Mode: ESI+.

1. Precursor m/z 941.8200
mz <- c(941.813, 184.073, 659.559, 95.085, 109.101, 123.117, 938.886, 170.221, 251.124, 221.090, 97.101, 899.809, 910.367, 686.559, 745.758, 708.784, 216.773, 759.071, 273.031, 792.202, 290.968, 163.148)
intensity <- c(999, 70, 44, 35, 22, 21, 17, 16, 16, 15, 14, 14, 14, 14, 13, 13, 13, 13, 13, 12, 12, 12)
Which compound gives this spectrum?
Losses from the precursor: C2H2O to 899.809. Low-mass fragments fit 163.148 C12H19+, 123.117 C9H15+, 109.101 C8H13+, 97.101 C7H13+, 95.085 C7H11+. Retention 70.5 min.

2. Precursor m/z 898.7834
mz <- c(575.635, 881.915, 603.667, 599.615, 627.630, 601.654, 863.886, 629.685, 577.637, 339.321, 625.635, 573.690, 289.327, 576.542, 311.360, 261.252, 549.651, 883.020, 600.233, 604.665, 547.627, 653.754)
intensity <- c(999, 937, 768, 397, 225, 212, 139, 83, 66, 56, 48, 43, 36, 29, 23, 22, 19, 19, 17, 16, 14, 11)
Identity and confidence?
Tentative composition C57H104NO6+. Confidence 0.80. Retention 70.6 min.

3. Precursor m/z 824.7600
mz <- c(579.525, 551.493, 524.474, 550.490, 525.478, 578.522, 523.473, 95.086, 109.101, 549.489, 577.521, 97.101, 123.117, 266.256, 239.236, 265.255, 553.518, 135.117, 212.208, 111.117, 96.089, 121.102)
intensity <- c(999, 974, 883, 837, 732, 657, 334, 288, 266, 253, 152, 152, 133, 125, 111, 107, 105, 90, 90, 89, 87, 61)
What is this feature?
Tentative composition C51H100NO6+. What was isolated is the M+2 isotope of that ion. Confidence 0.55. Retention 70.6 min.

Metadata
Source: Homo sapiens
Mass spectrometer: LTQ Orbitrap Velos
Material: primary human airway epithelial cells
Method: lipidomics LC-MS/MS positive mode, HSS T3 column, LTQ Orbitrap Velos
Time: 0 h
Treatment: icMERS-CoV infection
Title: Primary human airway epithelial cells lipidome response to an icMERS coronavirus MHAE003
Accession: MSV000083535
